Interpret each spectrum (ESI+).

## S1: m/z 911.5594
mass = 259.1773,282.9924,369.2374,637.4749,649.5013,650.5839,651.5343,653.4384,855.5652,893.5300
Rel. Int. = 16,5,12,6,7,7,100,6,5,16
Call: Probably PI 40:6, C49H83O13P, as [M+H]+. Eluted at 24.9 min.
Peak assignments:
- 855.5652: C47H84O11P+

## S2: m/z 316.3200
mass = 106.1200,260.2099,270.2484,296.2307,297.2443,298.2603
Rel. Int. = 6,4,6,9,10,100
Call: Ion formula probably C19H42NO2+. A better scan would help confirm this. Eluted at 24.9 min.

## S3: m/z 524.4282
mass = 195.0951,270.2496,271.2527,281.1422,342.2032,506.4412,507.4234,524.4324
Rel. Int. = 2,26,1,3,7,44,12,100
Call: Ion formula probably C31H58NO5+. A better scan would help confirm this. Eluted at 24.9 min.

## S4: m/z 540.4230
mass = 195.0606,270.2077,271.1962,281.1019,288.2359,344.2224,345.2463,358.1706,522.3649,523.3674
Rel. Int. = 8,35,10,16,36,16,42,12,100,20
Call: Ion formula probably C31H58NO6+. A better scan would help confirm this. Eluted at 24.9 min.

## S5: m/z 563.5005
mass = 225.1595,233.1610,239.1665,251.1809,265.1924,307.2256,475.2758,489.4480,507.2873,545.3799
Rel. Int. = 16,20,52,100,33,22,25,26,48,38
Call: Ion formula C36H67O4+; adduct and structure open. A better scan would help confirm this. Eluted at 25.0 min.

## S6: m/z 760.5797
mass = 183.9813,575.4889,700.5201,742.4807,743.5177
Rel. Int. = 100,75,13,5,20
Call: Ion formula probably C42H83NO8P+. A better scan would help confirm this. Some main peaks are unassigned, so the spectrum may be mixed. Eluted at 25.0 min.

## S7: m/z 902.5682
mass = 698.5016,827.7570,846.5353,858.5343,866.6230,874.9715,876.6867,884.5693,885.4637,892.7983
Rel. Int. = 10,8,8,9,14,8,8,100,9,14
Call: Ion formula probably C47H85NO13P+. This ion alone may not settle the call. Eluted at 25.2 min.
Peak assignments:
- 884.5693: C47H83NO12P+

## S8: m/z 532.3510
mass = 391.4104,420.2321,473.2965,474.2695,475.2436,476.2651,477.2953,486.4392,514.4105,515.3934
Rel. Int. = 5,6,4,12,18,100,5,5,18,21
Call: Ion formula probably C31H51NO4P+. This ion alone may not settle the call. Some main peaks are unassigned, so the spectrum may be mixed. Eluted at 25.3 min.

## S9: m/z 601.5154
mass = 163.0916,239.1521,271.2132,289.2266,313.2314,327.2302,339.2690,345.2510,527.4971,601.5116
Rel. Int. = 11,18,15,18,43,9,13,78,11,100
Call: Ion formula C39H69O4+; adduct and structure open. A better scan would help confirm this. Some main peaks are unassigned, so the spectrum may be mixed. Eluted at 25.3 min.

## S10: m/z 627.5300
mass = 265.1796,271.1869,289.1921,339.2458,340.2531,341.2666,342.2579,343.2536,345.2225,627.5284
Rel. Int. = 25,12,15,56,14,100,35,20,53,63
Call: Ion formula probably C41H71O4+. A better scan would help confirm this. Eluted at 25.5 min.
Peak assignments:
- 627.5284: C41H71O4+ precursor
- 341.2666: C20H37O4+
- 289.1921: C22H25+
- 271.1869: C15H27O4+
- 265.1796: C16H25O3+

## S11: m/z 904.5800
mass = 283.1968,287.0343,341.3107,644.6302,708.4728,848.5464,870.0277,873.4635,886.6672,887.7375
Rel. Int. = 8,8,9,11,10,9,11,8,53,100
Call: Ion formula probably C47H87NO13P+. A better scan would help confirm this. Some main peaks are unassigned, so the spectrum may be mixed. Eluted at 25.5 min.

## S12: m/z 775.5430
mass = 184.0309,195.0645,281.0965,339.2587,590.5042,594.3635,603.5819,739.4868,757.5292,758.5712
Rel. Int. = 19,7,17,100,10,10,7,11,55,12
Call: Ion formula probably C42H80O10P+. A better scan would help confirm this. Some main peaks are unassigned, so the spectrum may be mixed. Eluted at 25.5 min.

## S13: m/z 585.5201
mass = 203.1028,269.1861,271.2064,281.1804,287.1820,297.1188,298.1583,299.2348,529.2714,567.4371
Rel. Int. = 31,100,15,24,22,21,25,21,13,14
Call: Formula candidates: C34H69N2O5+, score 0.12. Eluted at 25.5 min.

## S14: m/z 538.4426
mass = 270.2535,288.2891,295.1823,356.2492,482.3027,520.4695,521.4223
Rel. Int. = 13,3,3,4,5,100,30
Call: Ion formula probably C32H60NO5+. A better scan would help confirm this. Eluted at 25.6 min.

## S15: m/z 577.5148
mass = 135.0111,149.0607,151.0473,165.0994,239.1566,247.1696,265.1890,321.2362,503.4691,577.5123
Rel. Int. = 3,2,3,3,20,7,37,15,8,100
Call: Ion formula probably C37H69O4+. A better scan would help confirm this. Eluted at 25.6 min.

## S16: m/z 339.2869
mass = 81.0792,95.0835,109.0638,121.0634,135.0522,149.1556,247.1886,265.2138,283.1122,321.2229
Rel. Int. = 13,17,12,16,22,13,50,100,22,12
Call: Ion formula probably C21H39O3+. A better scan would help confirm this. Eluted at 25.6 min.
Peak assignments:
- 265.2138: C17H29O2+
- 121.0634: C8H9O+
- 109.0638: C7H9O+
- 95.0835: C7H11+

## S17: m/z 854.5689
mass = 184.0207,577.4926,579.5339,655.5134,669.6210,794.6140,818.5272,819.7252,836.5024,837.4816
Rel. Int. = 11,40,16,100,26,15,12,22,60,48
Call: Ion formula probably C43H85NO13P+. A better scan would help confirm this. Eluted at 25.7 min.
Peak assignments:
- 579.5339: C37H71O4+

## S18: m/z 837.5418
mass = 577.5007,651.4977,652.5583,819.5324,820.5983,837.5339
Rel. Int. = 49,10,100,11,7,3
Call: Ion formula probably C43H82O13P+. This ion alone may not settle the call. Eluted at 25.7 min.
Peak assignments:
- 819.5324: C43H80O12P+

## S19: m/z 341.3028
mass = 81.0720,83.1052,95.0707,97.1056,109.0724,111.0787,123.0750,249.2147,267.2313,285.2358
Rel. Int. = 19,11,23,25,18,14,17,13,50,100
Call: Ion formula probably C21H41O3+. A better scan would help confirm this. Some main peaks are unassigned, so the spectrum may be mixed. Eluted at 25.8 min.

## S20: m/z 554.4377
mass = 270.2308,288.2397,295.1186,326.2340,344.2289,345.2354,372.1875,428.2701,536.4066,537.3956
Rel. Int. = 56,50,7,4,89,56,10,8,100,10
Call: Ion formula probably C32H60NO6+. A better scan would help confirm this. Eluted at 25.8 min.

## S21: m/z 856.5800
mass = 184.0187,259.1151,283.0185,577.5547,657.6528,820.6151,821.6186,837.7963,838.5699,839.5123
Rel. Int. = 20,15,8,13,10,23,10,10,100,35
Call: Ion formula probably C43H85NO13P+. What was isolated is the M+2 isotope of that ion. Eluted at 25.8 min.

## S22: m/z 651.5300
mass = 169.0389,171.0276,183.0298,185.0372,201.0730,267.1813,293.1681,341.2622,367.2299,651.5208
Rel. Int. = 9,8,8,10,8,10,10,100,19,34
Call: Ion formula probably C43H71O4+. A better scan would help confirm this. Some main peaks are unassigned, so the spectrum may be mixed. Eluted at 25.8 min.

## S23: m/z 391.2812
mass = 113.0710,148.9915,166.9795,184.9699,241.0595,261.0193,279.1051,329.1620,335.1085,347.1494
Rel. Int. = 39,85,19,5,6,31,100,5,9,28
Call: Ion formula probably C24H39O4+. A better scan would help confirm this. Some main peaks are unassigned, so the spectrum may be mixed. Eluted at 25.9 min.

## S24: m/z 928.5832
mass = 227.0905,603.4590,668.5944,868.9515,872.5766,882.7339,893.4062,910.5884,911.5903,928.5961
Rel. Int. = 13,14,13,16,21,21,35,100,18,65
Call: Ion formula probably C49H87NO13P+. A better scan would help confirm this. Eluted at 25.9 min.

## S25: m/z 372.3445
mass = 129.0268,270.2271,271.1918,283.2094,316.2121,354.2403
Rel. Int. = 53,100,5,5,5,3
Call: Ion formula probably C22H46NO3+. Some main peaks are unassigned, so the spectrum may be mixed. Eluted at 25.9 min.

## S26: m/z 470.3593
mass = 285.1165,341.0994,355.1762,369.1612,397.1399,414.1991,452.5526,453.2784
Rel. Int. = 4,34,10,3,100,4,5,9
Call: Ion formula probably C30H48NO3+. A better scan would help confirm this. Some main peaks are unassigned, so the spectrum may be mixed. Eluted at 25.9 min.

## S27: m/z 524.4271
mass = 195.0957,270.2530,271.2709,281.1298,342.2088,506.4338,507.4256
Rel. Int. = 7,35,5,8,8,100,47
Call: Ion formula C31H58NO5+; adduct and structure open. A better scan would help confirm this. Eluted at 25.9 min.

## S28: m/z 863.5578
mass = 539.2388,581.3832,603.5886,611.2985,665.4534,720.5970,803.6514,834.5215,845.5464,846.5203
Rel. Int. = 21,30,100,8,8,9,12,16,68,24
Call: Ion formula probably C45H84O13P+. A better scan would help confirm this. Eluted at 26.0 min.
Peak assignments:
- 845.5464: C45H82O12P+
- 665.4534: C38H65O9+
- 603.5886: C44H75+

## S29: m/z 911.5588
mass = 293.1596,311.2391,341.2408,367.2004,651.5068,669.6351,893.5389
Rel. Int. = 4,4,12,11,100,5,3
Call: Ion formula probably C49H84O13P+. Eluted at 26.0 min.

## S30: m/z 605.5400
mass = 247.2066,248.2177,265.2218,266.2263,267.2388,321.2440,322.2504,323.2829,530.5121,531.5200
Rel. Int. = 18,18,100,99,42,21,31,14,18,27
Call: Ion formula probably C39H73O4+. A better scan would help confirm this. Eluted at 26.0 min.

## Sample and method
Sample origin: Homo sapiens
MS platform: LTQ Orbitrap Velos
Preparation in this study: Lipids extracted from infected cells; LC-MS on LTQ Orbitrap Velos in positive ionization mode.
Sample: strain: 2B4; method: lipidomics, positive ionization, LTQ Orbitrap Velos; material: cells; time: 72 h post-infection; treatment: icSARS-CoV delta ORF6 mutant infection; dose: MOI 5
Title: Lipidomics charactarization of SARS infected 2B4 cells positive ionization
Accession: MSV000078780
